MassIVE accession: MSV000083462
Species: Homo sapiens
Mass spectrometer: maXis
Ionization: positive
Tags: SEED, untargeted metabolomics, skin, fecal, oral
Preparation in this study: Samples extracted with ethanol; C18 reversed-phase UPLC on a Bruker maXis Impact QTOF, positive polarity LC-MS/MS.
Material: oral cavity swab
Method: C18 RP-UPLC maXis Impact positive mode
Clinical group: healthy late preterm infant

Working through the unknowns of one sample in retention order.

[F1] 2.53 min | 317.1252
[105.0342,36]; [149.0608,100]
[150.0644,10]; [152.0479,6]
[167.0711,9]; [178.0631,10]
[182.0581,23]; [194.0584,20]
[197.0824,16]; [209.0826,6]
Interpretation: Likely formula C14H20O8 ([M+H]+, ion C14H21O8+). A better scan would help confirm this. Confidence 0.77.
Assigned peaks: 105.0342: C7H5O+; 149.0608: C9H9O2+; 167.0711: C9H11O3+; 197.0824: C10H13O4+; 209.0826: C11H13O4+

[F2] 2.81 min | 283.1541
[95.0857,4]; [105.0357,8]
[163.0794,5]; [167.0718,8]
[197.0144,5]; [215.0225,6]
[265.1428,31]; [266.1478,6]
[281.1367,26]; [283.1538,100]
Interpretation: Ion formula probably C15H23O5+. Confidence 0.57.
Assigned peaks: 95.0857: C7H11+; 105.0357: C7H5O+; 167.0718: C9H11O3+; 265.1428: C15H21O4+; 283.1538: C15H23O5+ (precursor)

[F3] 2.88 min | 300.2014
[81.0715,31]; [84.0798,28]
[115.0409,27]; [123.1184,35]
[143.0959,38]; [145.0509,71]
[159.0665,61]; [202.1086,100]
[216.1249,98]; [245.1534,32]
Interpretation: By mass alone: 123.1184 C9H15+, 84.0798 C5H10N+, 81.0715 C6H9+. Commonly read as 84.0798 (lysine or pipecolate immonium), though other structures fit. Formula: undetermined. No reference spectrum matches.

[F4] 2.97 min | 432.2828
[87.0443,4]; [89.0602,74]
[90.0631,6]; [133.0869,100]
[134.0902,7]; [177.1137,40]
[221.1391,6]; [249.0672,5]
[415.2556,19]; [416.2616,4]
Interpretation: [M+NH4]+ of C18H38O10, probably Nonaethylene glycol, OCCOCCOCCOCCOCCOCCOCCOCCOCCO. Likely class: Organooxygen compounds. Confidence 0.87.
Candidates for C18H38O10 [M+NH4]+, with the chance of each: Nonaethylene glycol, OCCOCCOCCOCCOCCOCCOCCOCCOCCO (87%); not listed (13%)
Assigned peaks: 89.0602: C4H9O2+ (piece *CCOCCO); 133.0869: C6H13O3+ (piece *CCOCCOCCO); 177.1137: C8H17O4+ (piece *CCOCCOCCOCCO); 221.1391: C10H21O5+ (piece *CCOCCOCCOCCOCCO); 415.2556: C18H39O10+

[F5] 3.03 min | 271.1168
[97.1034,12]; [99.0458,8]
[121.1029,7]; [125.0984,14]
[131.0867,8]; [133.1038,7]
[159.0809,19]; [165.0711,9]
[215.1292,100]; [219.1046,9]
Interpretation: Formula candidates: C13H19O6+ (75% of fragment height). The first would be C13H18O6 as [M+H]+. Under C13H19O6+: assigned ions: 215.1292 C11H19O4+, 159.0809 C11H11O+, 133.1038 C10H13+, 131.0867 C10H11+, 125.0984 C8H13O+, 121.1029 C9H13+, 99.0458 C5H7O2+, 97.1034 C7H13+. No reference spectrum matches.

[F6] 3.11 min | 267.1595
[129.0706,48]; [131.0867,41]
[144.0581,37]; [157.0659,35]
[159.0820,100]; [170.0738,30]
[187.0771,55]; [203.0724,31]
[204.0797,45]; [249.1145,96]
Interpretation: Ion formula probably C15H23O4+. A better scan would help confirm this.

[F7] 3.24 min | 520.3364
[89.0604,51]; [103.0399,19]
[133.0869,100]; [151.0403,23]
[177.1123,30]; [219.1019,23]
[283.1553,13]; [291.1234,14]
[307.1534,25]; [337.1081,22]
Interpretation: [M+NH4]+ of C22H46O12, probably undecaethylene glycol, OCCOCCOCCOCCOCCOCCOCCOCCOCCOCCOCCO. Likely class: Organooxygen compounds. Confidence 0.83.
Candidates for C22H46O12 [M+NH4]+, with the chance of each: undecaethylene glycol, OCCOCCOCCOCCOCCOCCOCCOCCOCCOCCOCCO (83%); not listed (17%)
Assigned peaks: 89.0604: C4H9O2+ (piece *CCOCCO); 103.0399: C4H7O3+; 133.0869: C6H13O3+ (piece *CCOCCOCCO); 151.0403: C8H7O3+; 177.1123: C8H17O4+ (piece *CCOCCOCCOCCO); 219.1019: C13H15O3+; 283.1553: C15H23O5+

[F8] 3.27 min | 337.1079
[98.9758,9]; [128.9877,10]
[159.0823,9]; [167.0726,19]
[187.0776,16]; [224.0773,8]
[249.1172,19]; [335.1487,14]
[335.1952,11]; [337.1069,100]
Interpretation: Ion formula probably C18H18NaO5+. A better scan would help confirm this.

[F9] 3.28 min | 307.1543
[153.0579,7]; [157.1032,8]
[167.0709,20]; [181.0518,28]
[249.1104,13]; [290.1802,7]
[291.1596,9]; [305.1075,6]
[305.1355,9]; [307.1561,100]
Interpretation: Ion formula probably C17H23O5+. Confidence 0.61.
Candidates for C17H22O5 [M+H]+, with the chance of each: COc1cc(OC)c2c(c1)OCCCC=CCCCOC2=O (14%); not listed (86%)
Assigned peaks: 157.1032: C12H13+; 167.0709: C9H11O3+; 181.0518: C9H9O4+; 307.1561: C17H23O5+ (precursor)

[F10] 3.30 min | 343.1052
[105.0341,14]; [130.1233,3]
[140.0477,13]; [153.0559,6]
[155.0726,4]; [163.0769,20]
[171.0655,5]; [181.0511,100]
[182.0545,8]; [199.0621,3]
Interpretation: [M+H-H2O]+ of C15H20O10; a weak lead is COc1cc(C(=O)OCC2OC(O)C(O)C(O)C2O)cc(OC)c1O or something close to it. Confidence 0.51.
Candidates for C15H20O10 [M+H-H2O]+, with the chance of each: COc1cc(C(=O)OCC2OC(O)C(O)C(O)C2O)cc(OC)c1O (30%); Benzoic acid + 1O, 2MeO, O-Hex, COc1cc(C(=O)OC2OC(CO)C(O)C(O)C2O)cc(OC)c1O (8%); COc1cc(C(=O)OC2C(O)OC(CO)C(O)C2O)cc(OC)c1O (5%); COc1cc(C(=O)OC2C(O)C(O)OC(CO)C2O)cc(OC)c1O (in silico) (4%); not listed (53%)
Assigned peaks: 105.0341: C7H5O+; 153.0559: C8H9O3+; 163.0769: C10H11O2+; 171.0655: C8H11O4+; 181.0511: C9H9O4+

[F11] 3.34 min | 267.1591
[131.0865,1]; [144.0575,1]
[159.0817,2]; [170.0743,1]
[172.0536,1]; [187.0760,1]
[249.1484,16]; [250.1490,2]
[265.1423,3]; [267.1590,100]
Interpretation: Likely formula C13H24O4 ([M+Na]+, ion C13H24NaO4+). Confidence 0.80.
Candidates for C13H24O4 [M+Na]+, with the chance of each: Brassylic acid, O=C(O)CCCCCCCCCCCC(=O)O (27%); not listed (73%)
Assigned peaks: 131.0865: C10H11+; 249.1484: C13H22NaO3+; 267.1590: C13H24NaO4+ (precursor)

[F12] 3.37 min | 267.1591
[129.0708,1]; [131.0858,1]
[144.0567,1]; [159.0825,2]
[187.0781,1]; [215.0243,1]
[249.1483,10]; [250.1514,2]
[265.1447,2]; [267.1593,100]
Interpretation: Likely formula C13H24O4 ([M+Na]+, ion C13H24NaO4+). Confidence 0.80.
Candidates for C13H24O4 [M+Na]+, with the chance of each: Brassylic acid, O=C(O)CCCCCCCCCCCC(=O)O (27%); not listed (73%)
Assigned peaks: 129.0708: C10H9+; 249.1483: C13H22NaO3+; 267.1593: C13H24NaO4+ (precursor)

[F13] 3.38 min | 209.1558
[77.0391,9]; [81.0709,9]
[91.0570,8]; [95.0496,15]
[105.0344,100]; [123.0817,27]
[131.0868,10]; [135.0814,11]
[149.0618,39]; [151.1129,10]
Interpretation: Ion formula probably C13H21O2+. Confidence 0.69.
Assigned peaks: 77.0391: C6H5+; 81.0709: C6H9+; 95.0496: C6H7O+; 105.0344: C7H5O+; 123.0817: C8H11O+; 131.0868: C10H11+; 135.0814: C9H11O+; 151.1129: C10H15O+

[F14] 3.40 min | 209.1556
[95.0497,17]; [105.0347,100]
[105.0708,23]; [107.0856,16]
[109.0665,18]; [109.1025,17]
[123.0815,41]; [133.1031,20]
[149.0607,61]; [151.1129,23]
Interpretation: Likely formula C13H20O2 ([M+H]+, ion C13H21O2+). Confidence 0.82.
Candidates for C13H20O2 [M+H]+, with the chance of each: CC(=O)C=CC12OC1(C)CCCC2(C)C (12%); CC1=CC(=O)CC(C)(C)C1C=CC(C)O (6%); not listed (82%)
Assigned peaks: 95.0497: C6H7O+; 105.0347: C7H5O+; 105.0708: C8H9+; 107.0856: C8H11+; 109.0665: C7H9O+; 109.1025: C8H13+; 123.0815: C8H11O+; 133.1031: C10H13+; 151.1129: C10H15O+

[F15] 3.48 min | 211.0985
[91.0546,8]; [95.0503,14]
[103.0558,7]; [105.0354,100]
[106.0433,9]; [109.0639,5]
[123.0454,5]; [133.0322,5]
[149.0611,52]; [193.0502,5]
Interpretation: [M+H]+ of C11H14O4; a weak lead is 2-(2-Hydroxyethoxy)ethyl benzoate, O=C(OCCOCCO)c1ccccc1 or something close to it. Likely class: Benzene and substituted derivatives. Confidence 0.51.
Candidates for C11H14O4 [M+H]+, with the chance of each: 2-(2-Hydroxyethoxy)ethyl benzoate, O=C(OCCOCCO)c1ccccc1 (39%); not listed (61%)
Assigned peaks: 91.0546: C7H7+; 95.0503: C6H7O+; 103.0558: C8H7+; 105.0354: C7H5O+; 109.0639: C7H9O+; 123.0454: C7H7O2+; 149.0611: C9H9O2+

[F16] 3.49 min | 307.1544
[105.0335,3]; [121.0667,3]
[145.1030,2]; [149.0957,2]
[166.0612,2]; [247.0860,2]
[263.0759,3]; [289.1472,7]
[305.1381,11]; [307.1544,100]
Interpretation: The ion is C17H23O5+. Confidence 0.92.
Candidates for C17H22O5 [M+H]+, with the chance of each: Tenulin, CC1CC2OC(=O)C3(C)C2C(OC3(C)O)C2(C)C(=O)C=CC12 (36%); 5-Oxolasiodiplodin, COc1cc(O)cc2c1C(=O)OC(C)CC(=O)CCCCC2 (7%); not listed (57%)
Assigned peaks: 105.0335: C7H5O+; 121.0667: C8H9O+; 145.1030: C11H13+; 149.0957: C10H13O+; 289.1472: C17H21O4+; 307.1544: C17H23O5+ (precursor)

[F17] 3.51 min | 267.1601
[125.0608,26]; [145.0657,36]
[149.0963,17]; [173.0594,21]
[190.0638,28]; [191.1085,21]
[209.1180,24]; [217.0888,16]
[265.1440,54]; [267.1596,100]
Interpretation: Ion formula probably C15H23O4+. A better scan would help confirm this. Confidence 0.88.
Assigned peaks: 125.0608: C7H9O2+; 145.0657: C10H9O+; 149.0963: C10H13O+; 191.1085: C12H15O2+; 209.1180: C12H17O3+; 267.1596: C15H23O4+ (precursor)

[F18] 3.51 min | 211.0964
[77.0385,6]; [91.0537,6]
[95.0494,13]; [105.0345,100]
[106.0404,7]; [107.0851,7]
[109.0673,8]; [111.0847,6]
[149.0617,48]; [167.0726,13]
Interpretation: [M+H]+ of C11H14O4; a weak lead is 2-(2-Hydroxyethoxy)ethyl benzoate, O=C(OCCOCCO)c1ccccc1 or something close to it. Likely class: Benzene and substituted derivatives. Confidence 0.52.
Candidates for C11H14O4 [M+H]+, with the chance of each: 2-(2-Hydroxyethoxy)ethyl benzoate, O=C(OCCOCCO)c1ccccc1 (42%); not listed (58%)
Assigned peaks: 77.0385: C6H5+; 91.0537: C7H7+; 95.0494: C6H7O+; 105.0345: C7H5O+; 107.0851: C8H11+; 109.0673: C7H9O+; 149.0617: C9H9O2+; 167.0726: C9H11O3+

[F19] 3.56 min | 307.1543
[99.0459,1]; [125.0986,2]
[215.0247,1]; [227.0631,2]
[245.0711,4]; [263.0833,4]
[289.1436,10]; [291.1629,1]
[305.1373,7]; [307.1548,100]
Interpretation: The ion is C17H23O5+. A better scan would help confirm this.

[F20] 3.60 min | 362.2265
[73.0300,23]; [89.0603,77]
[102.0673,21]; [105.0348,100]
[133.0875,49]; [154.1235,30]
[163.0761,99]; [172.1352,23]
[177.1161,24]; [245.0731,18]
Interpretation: By mass alone: 89.0603 C4H9O2+, 73.0300 C3H5O2+. Commonly read as 89.0603 (polyethylene glycol unit), though other structures fit. Formula: undetermined. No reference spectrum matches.

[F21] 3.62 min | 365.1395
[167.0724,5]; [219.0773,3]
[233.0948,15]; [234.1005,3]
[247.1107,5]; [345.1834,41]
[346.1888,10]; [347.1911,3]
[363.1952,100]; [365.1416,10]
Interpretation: The ion is C20H22NaO5+. Another ion of the same compound would help confirm this. Much of the strong signal is not assigned to this ion.

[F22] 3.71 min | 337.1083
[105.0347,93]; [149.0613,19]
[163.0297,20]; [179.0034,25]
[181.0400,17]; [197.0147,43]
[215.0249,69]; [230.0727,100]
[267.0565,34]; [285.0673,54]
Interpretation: Ion formula probably C18H18NaO5+. A better scan would help confirm this. Much of the strong signal is not assigned to this ion.

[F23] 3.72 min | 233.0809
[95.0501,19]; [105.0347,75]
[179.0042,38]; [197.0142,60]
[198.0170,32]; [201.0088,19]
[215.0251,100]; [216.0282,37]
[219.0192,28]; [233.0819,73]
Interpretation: The ion is C11H14NaO4+. Another ion of the same compound would help confirm this. Much of the strong signal is not assigned to this ion.

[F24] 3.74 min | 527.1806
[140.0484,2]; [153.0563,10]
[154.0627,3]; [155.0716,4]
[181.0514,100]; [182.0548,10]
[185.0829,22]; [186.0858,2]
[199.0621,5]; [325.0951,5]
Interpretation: [M+H]+ of C24H30O13; a weak lead is COc1cc(C(=O)OCC2OC(Oc3cc(OC)c(OC)c(OC)c3)C(O)C(O)C2O)cc(OC)c1O or something close to it. Likely class: Tannins. Confidence 0.53.
Candidates for C24H30O13 [M+H]+, with the chance of each: COc1cc(C(=O)OCC2OC(Oc3cc(OC)c(OC)c(OC)c3)C(O)C(O)C2O)cc(OC)c1O (12%); COc1cc(OC)c(OC2OC(COC(=O)c3cc(OC)c(O)c(OC)c3)C(O)C(O)C2O)c(OC)c1 (in silico) (4%); not listed (84%)
Assigned peaks: 153.0563: C8H9O3+; 181.0514: C9H9O4+; 185.0829: C9H13O4+; 199.0621: C9H11O5+; 325.0951: C15H17O8+

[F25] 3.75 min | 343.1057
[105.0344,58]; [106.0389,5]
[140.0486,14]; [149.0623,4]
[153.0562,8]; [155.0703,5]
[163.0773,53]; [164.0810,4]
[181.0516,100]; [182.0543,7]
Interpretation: [M+H-H2O]+ of C15H20O10; a weak lead is COc1cc(C(=O)OCC2OC(O)C(O)C(O)C2O)cc(OC)c1O or something close to it. Confidence 0.51.
Candidates for C15H20O10 [M+H-H2O]+, with the chance of each: COc1cc(C(=O)OCC2OC(O)C(O)C(O)C2O)cc(OC)c1O (30%); Benzoic acid + 1O, 2MeO, O-Hex, COc1cc(C(=O)OC2OC(CO)C(O)C(O)C2O)cc(OC)c1O (8%); COc1cc(C(=O)OC2C(O)OC(CO)C(O)C2O)cc(OC)c1O (5%); COc1cc(C(=O)OC2C(O)C(O)OC(CO)C2O)cc(OC)c1O (in silico) (4%); not listed (53%)
Assigned peaks: 105.0344: C7H5O+; 149.0623: C9H9O2+; 153.0562: C8H9O3+; 155.0703: C8H11O3+; 163.0773: C10H11O2+; 181.0516: C9H9O4+

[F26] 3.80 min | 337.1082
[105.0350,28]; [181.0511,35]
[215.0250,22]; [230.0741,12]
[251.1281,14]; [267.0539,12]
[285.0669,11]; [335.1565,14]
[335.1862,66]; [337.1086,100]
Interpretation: Ion formula probably C18H18NaO5+. A better scan would help confirm this.

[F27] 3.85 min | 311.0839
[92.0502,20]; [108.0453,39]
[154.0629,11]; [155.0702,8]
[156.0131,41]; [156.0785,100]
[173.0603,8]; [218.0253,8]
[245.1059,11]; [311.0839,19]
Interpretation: Tentatively Sulfadimethoxine, COc1cc(NS(=O)(=O)c2ccc(N)cc2)nc(OC)n1 (C12H14N4O4S, [M+H]+). Likely class: Benzene and substituted derivatives. A better scan would help confirm this. Confidence 0.66.
Candidates for C12H14N4O4S [M+H]+, with the chance of each: Sulfadimethoxine, COc1cc(NS(=O)(=O)c2ccc(N)cc2)nc(OC)n1 (66%); sulphamoprine, COc1cc(OC)nc(NS(=O)(=O)c2ccc(N)cc2)n1 (8%); Sulfadoxine, COc1ncnc(NS(=O)(=O)c2ccc(N)cc2)c1OC (4%); not listed (22%)
Assigned peaks: 92.0502: C6H6N+; 108.0453: C6H6NO+; 154.0629: C6H8N3O2+; 155.0702: C8H11O3+; 156.0131: C6H6NO2S+; 156.0785: C6H10N3O2+; 218.0253: C6H8N3O4S+; 245.1059: C12H13N4O2+; 311.0839: C12H15N4O4S+ (precursor)

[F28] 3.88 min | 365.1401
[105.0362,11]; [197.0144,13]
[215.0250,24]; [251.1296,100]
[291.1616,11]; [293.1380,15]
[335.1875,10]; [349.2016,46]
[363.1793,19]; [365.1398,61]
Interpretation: Ion formula probably C20H22NaO5+. Another ion of the same compound would help confirm this.

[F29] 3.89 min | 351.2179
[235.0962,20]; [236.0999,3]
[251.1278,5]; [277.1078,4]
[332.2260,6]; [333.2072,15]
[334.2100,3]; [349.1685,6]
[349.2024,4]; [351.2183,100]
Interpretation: Likely formula C18H32O5 ([M+Na]+, ion C18H32NaO5+). A better scan would help confirm this. Confidence 0.71.
Assigned peaks: 235.0962: C11H16NaO4+; 251.1278: C12H20NaO4+; 333.2072: C18H30NaO4+; 351.2183: C18H32NaO5+ (precursor)

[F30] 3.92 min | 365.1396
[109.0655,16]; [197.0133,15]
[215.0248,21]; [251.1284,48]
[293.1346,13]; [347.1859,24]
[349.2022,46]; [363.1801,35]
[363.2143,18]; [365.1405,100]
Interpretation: Likely formula C20H22O5 ([M+Na]+, ion C20H22NaO5+). Another ion of the same compound would help confirm this. Confidence 0.80.
Assigned peaks: 109.0655: C7H9O+; 365.1405: C20H22NaO5+ (precursor)

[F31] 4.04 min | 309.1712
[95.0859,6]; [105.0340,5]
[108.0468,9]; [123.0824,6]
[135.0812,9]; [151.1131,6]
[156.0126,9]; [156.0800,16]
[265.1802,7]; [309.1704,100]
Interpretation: Ion formula probably C17H25O5+. A better scan would help confirm this. Confidence 0.73.
Assigned peaks: 95.0859: C7H11+; 105.0340: C7H5O+; 123.0824: C8H11O+; 135.0812: C9H11O+; 151.1131: C10H15O+; 265.1802: C16H25O3+; 309.1704: C17H25O5+ (precursor)

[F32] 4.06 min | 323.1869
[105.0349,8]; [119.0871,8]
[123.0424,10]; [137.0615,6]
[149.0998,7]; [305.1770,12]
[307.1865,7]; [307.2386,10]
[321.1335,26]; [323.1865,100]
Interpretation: Ion formula probably C18H27O5+. A better scan would help confirm this. Confidence 0.76.
Assigned peaks: 105.0349: C7H5O+; 119.0871: C9H11+; 137.0615: C8H9O2+; 305.1770: C18H25O4+; 323.1865: C18H27O5+ (precursor)

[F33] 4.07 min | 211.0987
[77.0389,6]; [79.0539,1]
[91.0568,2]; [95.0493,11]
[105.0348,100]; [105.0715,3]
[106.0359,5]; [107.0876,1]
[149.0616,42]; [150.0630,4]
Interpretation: [M+H]+ of C11H14O4, probably 2-(2-Hydroxyethoxy)ethyl benzoate, O=C(OCCOCCO)c1ccccc1. Likely class: Benzene and substituted derivatives. Confidence 0.74.
Candidates for C11H14O4 [M+H]+, with the chance of each: 2-(2-Hydroxyethoxy)ethyl benzoate, O=C(OCCOCCO)c1ccccc1 (74%); not listed (26%)
Assigned peaks: 77.0389: C6H5+ phenyl; 95.0493: C6H7O+; 105.0348: C7H5O+ benzoyl; 149.0616: C9H9O2+ (piece *CCOC(=O)c1ccccc1)

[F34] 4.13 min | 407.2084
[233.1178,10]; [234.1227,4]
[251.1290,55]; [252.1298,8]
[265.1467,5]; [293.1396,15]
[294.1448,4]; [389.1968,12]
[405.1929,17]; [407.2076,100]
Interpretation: Ion formula probably C22H31O7+. A better scan would help confirm this. Confidence 0.80.
Assigned peaks: 233.1178: C14H17O3+; 251.1290: C14H19O4+; 265.1467: C15H21O4+; 293.1396: C16H21O5+; 389.1968: C22H29O6+; 407.2076: C22H31O7+ (precursor)
